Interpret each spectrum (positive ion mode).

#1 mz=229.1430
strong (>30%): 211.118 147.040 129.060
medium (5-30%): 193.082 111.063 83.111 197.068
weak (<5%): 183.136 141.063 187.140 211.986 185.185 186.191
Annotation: Tentative composition C12H21O4+. This scan alone may not settle the call. Some main peaks are unassigned, so the spectrum may be mixed. It comes off at 9.1 min.

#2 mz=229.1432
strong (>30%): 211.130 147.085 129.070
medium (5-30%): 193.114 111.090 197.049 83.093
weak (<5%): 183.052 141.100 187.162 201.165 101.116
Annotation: Tentative composition C12H21O4+. This scan alone may not settle the call. It comes off at 9.0 min.

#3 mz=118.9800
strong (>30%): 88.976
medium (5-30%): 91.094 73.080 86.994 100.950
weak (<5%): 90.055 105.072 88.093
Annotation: Reads as inorganic or metal-containing ion. This scan alone may not settle the call. (p = 0.78). It comes off at 8.7 min.

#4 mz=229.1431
strong (>30%): 211.133 [C12H19O3+ (H2O lost)] 147.091 129.105
medium (5-30%): 193.138 111.096 141.087
weak (<5%): 197.061 183.144 199.050 185.170
Annotation: Ion C12H21O4+, likely [M+H]+ of C12H20O4; structure open. This scan alone may not settle the call. (p = 0.71). It comes off at 8.7 min.

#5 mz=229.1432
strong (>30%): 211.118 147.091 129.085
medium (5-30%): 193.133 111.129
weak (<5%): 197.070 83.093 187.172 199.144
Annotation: Tentative composition C12H21O4+. This scan alone may not settle the call. Some main peaks are unassigned, so the spectrum may be mixed. It comes off at 8.7 min.

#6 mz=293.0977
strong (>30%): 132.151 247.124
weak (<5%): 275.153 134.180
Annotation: Tentative composition C10H17N2O8+. Another ion of the same compound would help confirm this. Some main peaks are unassigned, so the spectrum may be mixed. It comes off at 9.0 min.

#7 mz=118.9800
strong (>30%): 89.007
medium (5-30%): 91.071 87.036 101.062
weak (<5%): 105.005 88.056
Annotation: Reads as inorganic or metal-containing ion. This scan alone may not settle the call. (p = 0.78). It comes off at 8.7 min.

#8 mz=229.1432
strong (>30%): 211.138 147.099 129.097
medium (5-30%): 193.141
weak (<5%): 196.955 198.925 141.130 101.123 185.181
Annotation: Composition C12H21O4+; not identified further. This scan alone may not settle the call. Some main peaks are unassigned, so the spectrum may be mixed. It comes off at 8.7 min.

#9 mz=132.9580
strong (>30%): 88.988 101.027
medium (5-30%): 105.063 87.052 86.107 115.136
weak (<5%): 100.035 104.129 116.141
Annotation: Reads as inorganic or metal-containing ion. This scan alone may not settle the call. (p = 0.50). It comes off at 9.0 min.

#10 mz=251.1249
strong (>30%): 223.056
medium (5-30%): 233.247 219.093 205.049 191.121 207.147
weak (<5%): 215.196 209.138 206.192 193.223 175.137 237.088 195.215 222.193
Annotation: Composition C12H20NaO4+; not identified further. Another ion of the same compound would help confirm this. Some main peaks are unassigned, so the spectrum may be mixed. It comes off at 9.0 min.

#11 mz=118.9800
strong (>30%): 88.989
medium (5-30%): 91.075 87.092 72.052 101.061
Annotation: Reads as inorganic or metal-containing ion. This scan alone may not settle the call. (p = 0.78). It comes off at 8.8 min.

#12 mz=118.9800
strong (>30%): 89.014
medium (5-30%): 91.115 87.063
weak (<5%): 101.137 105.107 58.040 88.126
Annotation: Reads as inorganic or metal-containing ion. This scan alone may not settle the call. (p = 0.78). It comes off at 8.7 min.

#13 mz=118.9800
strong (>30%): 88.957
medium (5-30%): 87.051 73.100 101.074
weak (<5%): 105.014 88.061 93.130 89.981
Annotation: Reads as inorganic or metal-containing ion. This scan alone may not settle the call. (p = 0.78). It comes off at 8.7 min.

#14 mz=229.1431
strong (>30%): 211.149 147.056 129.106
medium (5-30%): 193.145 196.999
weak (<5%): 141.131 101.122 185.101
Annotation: Composition C12H21O4+; not identified further. This scan alone may not settle the call. Some main peaks are unassigned, so the spectrum may be mixed. It comes off at 8.7 min.

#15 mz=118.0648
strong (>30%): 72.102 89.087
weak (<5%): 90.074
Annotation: Tentative composition C8H8N+. This scan alone may not settle the call. Some main peaks are unassigned, so the spectrum may be mixed. It comes off at 8.9 min.

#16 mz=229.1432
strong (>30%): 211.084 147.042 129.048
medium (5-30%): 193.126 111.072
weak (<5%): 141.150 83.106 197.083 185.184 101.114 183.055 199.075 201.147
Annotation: Tentative composition C12H21O4+. This scan alone may not settle the call. Some main peaks are unassigned, so the spectrum may be mixed. It comes off at 8.7 min.

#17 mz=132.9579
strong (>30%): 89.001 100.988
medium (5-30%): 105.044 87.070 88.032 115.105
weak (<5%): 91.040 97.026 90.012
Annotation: Reads as inorganic or metal-containing ion. This scan alone may not settle the call. (p = 0.58). It comes off at 8.6 min.

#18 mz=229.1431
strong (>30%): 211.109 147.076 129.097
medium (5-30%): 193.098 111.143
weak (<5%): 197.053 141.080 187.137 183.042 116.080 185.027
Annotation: Tentative composition C12H21O4+. This scan alone may not settle the call. Some main peaks are unassigned, so the spectrum may be mixed. It comes off at 8.8 min.

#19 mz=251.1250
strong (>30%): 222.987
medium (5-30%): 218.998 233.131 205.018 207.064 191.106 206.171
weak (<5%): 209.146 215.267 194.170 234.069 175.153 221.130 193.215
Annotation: Tentative composition C12H20NaO4+. Another ion of the same compound would help confirm this. Some main peaks are unassigned, so the spectrum may be mixed. It comes off at 8.8 min.

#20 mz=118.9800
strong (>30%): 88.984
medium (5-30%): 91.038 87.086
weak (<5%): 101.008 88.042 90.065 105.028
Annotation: Reads as inorganic or metal-containing ion. This scan alone may not settle the call. (p = 0.78). It comes off at 8.7 min.

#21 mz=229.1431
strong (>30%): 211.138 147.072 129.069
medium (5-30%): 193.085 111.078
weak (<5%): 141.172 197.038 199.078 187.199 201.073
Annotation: Composition C12H21O4+; not identified further. This scan alone may not settle the call. Some main peaks are unassigned, so the spectrum may be mixed. It comes off at 8.6 min.

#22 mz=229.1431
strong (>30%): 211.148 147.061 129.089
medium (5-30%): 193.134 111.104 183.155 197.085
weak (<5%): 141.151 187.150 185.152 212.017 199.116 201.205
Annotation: Composition C12H21O4+; not identified further. This scan alone may not settle the call. Some main peaks are unassigned, so the spectrum may be mixed. It comes off at 9.0 min.

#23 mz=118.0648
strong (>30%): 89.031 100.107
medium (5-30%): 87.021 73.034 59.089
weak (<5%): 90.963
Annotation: Tentative composition C8H8N+. This scan alone may not settle the call. Some main peaks are unassigned, so the spectrum may be mixed. It comes off at 8.9 min.

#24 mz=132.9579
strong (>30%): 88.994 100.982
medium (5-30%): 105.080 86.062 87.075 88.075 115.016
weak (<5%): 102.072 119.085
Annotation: Reads as inorganic or metal-containing ion. This scan alone may not settle the call. (p = 0.70). It comes off at 9.1 min.

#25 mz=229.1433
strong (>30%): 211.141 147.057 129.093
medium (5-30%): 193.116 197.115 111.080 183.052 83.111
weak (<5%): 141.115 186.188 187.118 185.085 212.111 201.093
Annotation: Tentative composition C12H21O4+. This scan alone may not settle the call. Some main peaks are unassigned, so the spectrum may be mixed. It comes off at 9.0 min.

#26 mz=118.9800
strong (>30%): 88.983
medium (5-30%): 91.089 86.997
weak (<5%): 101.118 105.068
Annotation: Reads as inorganic or metal-containing ion. This scan alone may not settle the call. (p = 0.78). It comes off at 8.7 min.

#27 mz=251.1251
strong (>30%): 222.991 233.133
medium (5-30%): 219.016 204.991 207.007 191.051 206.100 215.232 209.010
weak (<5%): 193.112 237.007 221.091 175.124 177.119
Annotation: Tentative composition C12H20NaO4+. Another ion of the same compound would help confirm this. Some main peaks are unassigned, so the spectrum may be mixed. It comes off at 8.7 min.

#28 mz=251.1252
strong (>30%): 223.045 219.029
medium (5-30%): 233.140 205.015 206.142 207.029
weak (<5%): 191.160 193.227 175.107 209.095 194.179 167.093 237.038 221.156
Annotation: Tentative composition C12H20NaO4+. Another ion of the same compound would help confirm this. Some main peaks are unassigned, so the spectrum may be mixed. It comes off at 8.7 min.

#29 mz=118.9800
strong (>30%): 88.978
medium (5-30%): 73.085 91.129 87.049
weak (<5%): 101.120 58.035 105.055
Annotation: Reads as inorganic or metal-containing ion. This scan alone may not settle the call. (p = 0.78). It comes off at 8.6 min.

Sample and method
Organism or sample type: Homo sapiens
Acquired on: LTQ Orbitrap Velos (Thermo Scientific)
Study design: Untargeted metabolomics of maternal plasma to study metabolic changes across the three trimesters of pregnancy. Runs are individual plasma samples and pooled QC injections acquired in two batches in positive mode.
Material: maternal plasma
Data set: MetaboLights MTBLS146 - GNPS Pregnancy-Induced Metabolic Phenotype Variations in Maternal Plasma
Keywords: Homo sapiens
Repository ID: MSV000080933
